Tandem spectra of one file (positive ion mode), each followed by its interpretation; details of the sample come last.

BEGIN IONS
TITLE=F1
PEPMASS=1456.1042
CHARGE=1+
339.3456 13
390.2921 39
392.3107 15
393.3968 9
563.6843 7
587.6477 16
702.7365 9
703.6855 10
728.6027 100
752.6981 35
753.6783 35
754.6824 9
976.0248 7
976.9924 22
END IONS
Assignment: Best ion formula, uncertain: C82H157N2O14P2+. Another ion of the same compound would help confirm this. Some main peaks are unassigned, so the spectrum may be mixed. Eluted at 3487 s.

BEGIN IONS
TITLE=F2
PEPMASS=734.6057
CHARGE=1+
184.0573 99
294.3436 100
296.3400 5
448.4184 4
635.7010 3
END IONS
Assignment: Best ion formula, uncertain: C41H85NO7P+. This scan alone may not settle the call. Eluted at 3501 s.

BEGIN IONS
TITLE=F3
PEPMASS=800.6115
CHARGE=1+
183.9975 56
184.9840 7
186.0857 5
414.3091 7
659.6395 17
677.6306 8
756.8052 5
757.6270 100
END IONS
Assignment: Best ion formula, uncertain: C45H87NO8P+. This scan alone may not settle the call. Some main peaks are unassigned, so the spectrum may be mixed. Eluted at 3502 s.

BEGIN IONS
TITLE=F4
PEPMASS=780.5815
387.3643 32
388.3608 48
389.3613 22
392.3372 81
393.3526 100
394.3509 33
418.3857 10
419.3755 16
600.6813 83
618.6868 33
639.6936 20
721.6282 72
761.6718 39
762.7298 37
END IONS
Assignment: Best ion formula, uncertain: C45H81NO7P+. The selected precursor is its M+2 isotope peak. Eluted at 3503 s.

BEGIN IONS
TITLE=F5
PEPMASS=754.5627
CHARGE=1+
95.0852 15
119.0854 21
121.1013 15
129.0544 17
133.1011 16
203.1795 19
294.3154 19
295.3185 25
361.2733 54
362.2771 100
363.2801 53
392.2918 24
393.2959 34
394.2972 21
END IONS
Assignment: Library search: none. No confident formula. Small ions: 133.1011 C10H13+, 129.0544 C6H9O3+, 121.1013 C9H13+, 119.0854 C9H11+, 95.0852 C7H11+. Eluted at 3504 s.

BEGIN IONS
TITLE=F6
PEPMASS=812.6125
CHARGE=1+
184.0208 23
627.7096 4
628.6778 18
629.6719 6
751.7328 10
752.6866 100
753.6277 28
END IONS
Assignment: Ion formula C46H87NO8P+; adduct and structure open. This scan alone may not settle the call. Some main peaks are unassigned, so the spectrum may be mixed. Eluted at 3508 s.

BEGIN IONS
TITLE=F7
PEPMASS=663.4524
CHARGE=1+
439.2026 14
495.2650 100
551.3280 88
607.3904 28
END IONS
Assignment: Likely Tris(2,4-di-tert-butylphenyl)phosphate, CC(C)(C)c1ccc(OP(=O)(Oc2ccc(C(C)(C)C)cc2C(C)(C)C)Oc2ccc(C(C)(C)C)cc2C(C)(C)C)c(C(C)(C)C)c1 or a close isomer (C42H63O4P, [M+H]+). Eluted at 3521 s.
Peaks:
  439.2026 C26H32O4P+
  495.2650 C30H40O4P+
  551.3280 C34H48O4P+
  607.3904 C38H56O4P+ (C4H8 lost)
Structure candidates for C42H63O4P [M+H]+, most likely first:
  Tris(2,4-di-tert-butylphenyl)phosphate, CC(C)(C)c1ccc(OP(=O)(Oc2ccc(C(C)(C)C)cc2C(C)(C)C)Oc2ccc(C(C)(C)C)cc2C(C)(C)C)c(C(C)(C)C)c1 (40%)
  tris(3,5-ditert-butylphenyl) phosphate, CC(C)(C)c1cc(OP(=O)(Oc2cc(C(C)(C)C)cc(C(C)(C)C)c2)Oc2cc(C(C)(C)C)cc(C(C)(C)C)c2)cc(C(C)(C)C)c1 (4%)
  not listed (56%)

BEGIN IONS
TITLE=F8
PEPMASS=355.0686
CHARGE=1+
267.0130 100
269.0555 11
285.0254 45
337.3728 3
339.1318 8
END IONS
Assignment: Reads as inorganic or metal-containing ion. This scan alone may not settle the call. Eluted at 3523 s.

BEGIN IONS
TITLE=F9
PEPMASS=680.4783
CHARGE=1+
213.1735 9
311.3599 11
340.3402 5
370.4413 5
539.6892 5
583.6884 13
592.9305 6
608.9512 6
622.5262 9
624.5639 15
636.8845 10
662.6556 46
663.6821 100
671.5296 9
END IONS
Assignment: Best ion formula, uncertain: C42H67NO4P+. Another ion of the same compound would help confirm this. Some main peaks are unassigned, so the spectrum may be mixed. Eluted at 3525 s.

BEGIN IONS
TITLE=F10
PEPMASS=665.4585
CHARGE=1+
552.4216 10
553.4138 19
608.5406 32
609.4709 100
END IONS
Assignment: Best ion formula, uncertain: C42H64O4P+. The selected precursor is its M+2 isotope peak. Eluted at 3526 s.

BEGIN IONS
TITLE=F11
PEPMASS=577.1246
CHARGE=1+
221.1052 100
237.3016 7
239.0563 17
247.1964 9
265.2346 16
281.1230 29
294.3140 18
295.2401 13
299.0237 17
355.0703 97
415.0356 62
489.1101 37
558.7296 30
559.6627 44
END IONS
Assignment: Reads as siloxane background ion. This scan alone may not settle the call. Eluted at 3527 s.

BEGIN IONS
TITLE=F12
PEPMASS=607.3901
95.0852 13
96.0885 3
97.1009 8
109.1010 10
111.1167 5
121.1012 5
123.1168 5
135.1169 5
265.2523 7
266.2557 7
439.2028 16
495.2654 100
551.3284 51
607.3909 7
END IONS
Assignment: Likely formula C38H55O4P ([M+H]+, ion C38H56O4P+). Eluted at 3527 s.
Peaks:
  95.0852 C7H11+
  97.1009 C7H13+
  109.1010 C8H13+
  111.1167 C8H15+
  121.1012 C9H13+
  123.1168 C9H15+
  135.1169 C10H15+
  265.2523 C18H33O+
  439.2028 C26H32O4P+
  495.2654 C30H40O4P+
  551.3284 C34H48O4P+ (C4H8 lost)
  607.3909 precursor
Structure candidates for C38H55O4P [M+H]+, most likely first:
  CC(C)(C)c1ccc(OP(=O)(Oc2ccc(C(C)(C)C)cc2C(C)(C)C)Oc2ccc(C(C)(C)C)cc2C(C)(C)C)cc1 (in silico) (15%)
  (2-tert-butylphenyl) bis(2,4-ditert-butylphenyl) phosphate, CC(C)(C)c1ccc(OP(=O)(Oc2ccccc2C(C)(C)C)Oc2ccc(C(C)(C)C)cc2C(C)(C)C)c(C(C)(C)C)c1 (6%)
  not listed (79%)

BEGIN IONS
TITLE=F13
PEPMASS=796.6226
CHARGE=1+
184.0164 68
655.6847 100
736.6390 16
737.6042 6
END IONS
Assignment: Best ion formula, uncertain: C46H87NO7P+. This scan alone may not settle the call. Some main peaks are unassigned, so the spectrum may be mixed. Eluted at 3529 s.

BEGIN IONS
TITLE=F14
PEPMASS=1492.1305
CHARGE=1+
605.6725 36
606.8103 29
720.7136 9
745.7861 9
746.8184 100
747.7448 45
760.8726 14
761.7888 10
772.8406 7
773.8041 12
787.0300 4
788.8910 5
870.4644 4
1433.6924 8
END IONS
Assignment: Ion formula C82H161N2O16P2+; adduct and structure open. Another ion of the same compound would help confirm this. Some main peaks are unassigned, so the spectrum may be mixed. Eluted at 3530 s.

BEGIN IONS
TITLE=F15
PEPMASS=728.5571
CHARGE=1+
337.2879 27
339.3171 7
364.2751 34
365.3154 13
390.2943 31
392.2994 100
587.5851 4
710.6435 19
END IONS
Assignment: Best ion formula, uncertain: C41H79NO7P+. Eluted at 3532 s.

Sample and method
Species: Homo sapiens
Instrument: LTQ Orbitrap Velos
Study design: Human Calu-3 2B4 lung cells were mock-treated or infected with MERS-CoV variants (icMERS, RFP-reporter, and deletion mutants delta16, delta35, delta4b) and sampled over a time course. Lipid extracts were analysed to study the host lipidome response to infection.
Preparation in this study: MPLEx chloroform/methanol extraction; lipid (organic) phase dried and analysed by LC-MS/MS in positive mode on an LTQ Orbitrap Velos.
Sample: method: lipidomics, positive mode; time: 24 hours; treatment: mock infection; material: Calu-3 2B4 cells
Study: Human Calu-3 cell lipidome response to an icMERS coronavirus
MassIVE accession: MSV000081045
